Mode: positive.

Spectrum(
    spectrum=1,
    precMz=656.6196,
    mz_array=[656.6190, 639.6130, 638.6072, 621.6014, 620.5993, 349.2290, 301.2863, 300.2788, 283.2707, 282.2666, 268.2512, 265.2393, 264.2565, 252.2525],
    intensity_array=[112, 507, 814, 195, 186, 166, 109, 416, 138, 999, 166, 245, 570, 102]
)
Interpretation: Best ion formula, uncertain: C40H82NO5+. RT 426 s.

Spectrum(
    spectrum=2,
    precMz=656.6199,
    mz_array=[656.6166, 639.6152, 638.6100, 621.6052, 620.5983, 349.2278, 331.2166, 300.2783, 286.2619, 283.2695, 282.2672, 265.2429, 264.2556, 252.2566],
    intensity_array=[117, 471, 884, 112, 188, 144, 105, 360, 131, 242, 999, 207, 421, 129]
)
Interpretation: Best ion formula, uncertain: C40H82NO5+. RT 425 s.

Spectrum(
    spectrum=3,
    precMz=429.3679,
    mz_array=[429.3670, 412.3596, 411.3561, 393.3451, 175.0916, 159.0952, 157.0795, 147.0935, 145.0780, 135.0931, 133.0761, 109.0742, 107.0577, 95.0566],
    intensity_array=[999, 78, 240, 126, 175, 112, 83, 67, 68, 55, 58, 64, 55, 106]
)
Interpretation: Neutral losses: H2O to 411.3561, 2 H2O to 393.3451. By mass alone: 133.0761 C8H9N2+. RT 414 s.

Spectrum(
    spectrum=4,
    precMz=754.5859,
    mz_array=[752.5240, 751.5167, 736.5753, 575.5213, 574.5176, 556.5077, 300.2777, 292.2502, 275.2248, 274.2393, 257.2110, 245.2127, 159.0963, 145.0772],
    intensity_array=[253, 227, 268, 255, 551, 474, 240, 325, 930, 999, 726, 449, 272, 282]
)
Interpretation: Neutral losses: H2O to 736.5753. RT 412 s.

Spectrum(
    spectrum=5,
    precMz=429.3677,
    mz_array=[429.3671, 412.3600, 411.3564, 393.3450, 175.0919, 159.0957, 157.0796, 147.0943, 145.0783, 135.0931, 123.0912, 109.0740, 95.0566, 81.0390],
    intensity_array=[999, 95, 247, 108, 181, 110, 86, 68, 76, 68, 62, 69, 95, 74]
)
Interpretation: Neutral losses: H2O to 411.3564, 2 H2O to 393.3450. By mass alone: 123.0912 C7H11N2+. RT 419 s.

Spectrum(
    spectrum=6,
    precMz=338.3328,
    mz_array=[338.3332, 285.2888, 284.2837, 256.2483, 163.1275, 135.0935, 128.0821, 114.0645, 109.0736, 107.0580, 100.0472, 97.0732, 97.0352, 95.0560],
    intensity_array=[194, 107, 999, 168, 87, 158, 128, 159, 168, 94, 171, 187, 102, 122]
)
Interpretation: By mass alone: 128.0821 C5H10N3O+. RT 413 s.

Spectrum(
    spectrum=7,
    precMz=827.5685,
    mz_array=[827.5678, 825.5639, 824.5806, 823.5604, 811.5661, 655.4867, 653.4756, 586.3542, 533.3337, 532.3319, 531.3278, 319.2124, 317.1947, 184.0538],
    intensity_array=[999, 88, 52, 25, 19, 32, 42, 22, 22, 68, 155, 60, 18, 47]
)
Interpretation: No annotation. RT 421 s.

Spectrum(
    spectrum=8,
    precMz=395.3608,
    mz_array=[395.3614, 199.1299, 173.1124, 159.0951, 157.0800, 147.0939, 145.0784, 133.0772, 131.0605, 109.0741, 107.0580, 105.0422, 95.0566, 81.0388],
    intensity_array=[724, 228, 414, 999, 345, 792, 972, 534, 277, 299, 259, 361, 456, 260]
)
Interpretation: By mass alone: 131.0605 C8H7N2+. RT 413 s.

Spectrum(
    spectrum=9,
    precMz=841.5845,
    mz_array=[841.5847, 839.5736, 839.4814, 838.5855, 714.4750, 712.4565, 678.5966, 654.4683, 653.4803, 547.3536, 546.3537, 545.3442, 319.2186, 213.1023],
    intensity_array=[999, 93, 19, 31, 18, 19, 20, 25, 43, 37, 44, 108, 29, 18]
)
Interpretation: Unknown. RT 431 s.

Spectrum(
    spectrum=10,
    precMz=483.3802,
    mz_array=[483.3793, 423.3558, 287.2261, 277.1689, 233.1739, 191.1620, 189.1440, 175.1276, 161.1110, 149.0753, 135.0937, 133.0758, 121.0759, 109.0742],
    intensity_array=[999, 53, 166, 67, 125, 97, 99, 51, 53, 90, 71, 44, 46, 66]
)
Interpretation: By mass alone: 133.0758 C8H9N2+, 121.0759 C7H9N2+. RT 424 s.

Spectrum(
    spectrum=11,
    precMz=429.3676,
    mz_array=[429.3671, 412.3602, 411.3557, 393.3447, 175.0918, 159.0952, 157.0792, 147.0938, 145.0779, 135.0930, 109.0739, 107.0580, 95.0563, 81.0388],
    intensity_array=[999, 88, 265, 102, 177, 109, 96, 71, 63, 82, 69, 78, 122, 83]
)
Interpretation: Neutral losses: H2O to 411.3557, 2 H2O to 393.3447. RT 416 s.

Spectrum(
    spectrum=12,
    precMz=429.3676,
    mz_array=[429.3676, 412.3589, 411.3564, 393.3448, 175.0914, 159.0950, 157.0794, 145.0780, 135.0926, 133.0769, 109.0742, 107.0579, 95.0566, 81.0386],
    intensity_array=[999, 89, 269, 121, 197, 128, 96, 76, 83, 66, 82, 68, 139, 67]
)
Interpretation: Neutral losses: H2O to 411.3564, 2 H2O to 393.3448. RT 417 s.

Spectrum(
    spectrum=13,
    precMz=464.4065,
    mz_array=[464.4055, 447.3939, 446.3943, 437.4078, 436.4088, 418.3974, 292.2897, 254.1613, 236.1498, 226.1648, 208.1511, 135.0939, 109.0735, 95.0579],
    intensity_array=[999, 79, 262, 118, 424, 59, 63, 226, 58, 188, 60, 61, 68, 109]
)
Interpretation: Neutral losses: H2O to 446.3943. RT 431 s.

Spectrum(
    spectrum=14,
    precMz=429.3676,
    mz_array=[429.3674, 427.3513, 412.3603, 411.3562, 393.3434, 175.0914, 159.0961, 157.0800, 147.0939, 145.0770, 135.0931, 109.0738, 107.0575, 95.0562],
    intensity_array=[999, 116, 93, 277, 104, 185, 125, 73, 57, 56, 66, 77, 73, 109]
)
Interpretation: Neutral losses: H2O to 411.3562. RT 413 s.

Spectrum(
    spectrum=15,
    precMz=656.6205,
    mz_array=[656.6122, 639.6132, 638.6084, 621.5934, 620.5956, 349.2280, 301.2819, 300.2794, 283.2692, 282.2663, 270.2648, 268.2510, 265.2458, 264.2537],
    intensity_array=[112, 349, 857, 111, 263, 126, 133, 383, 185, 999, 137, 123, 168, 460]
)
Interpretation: Best ion formula, uncertain: C40H82NO5+. Much of the strong signal is not assigned to this ion. RT 429 s.

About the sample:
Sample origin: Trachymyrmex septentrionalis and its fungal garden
Instrument: impact HD
Latitude and longitude as deposited: 34.59 N, 78.45 W
Material: fungus garden
Extract: dichloromethane:methanol 2:1
Dataset: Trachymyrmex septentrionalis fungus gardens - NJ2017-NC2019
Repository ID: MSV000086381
